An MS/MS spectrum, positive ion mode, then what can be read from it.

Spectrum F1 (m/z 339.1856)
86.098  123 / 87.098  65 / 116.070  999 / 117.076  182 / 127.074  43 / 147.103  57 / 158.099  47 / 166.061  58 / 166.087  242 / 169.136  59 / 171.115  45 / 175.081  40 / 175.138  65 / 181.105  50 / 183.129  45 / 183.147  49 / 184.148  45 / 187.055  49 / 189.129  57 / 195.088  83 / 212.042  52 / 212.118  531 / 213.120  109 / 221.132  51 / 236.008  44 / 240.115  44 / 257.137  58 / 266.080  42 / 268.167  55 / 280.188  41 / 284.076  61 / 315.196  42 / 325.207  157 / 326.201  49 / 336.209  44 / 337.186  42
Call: Low-mass fragments fit 116.070 C5H10NO2+, 86.098 C5H12N+. RT 223 s.

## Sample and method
Sample origin: Staphylococcus epidermidis
Acquired on: maXis
Setting: healthy human skin isolate
Extract: methanol
Material: bacterial culture supernatant extract
Medium: Tryptic Soy Broth
Data set: Staphylococcus healthy skin isolates
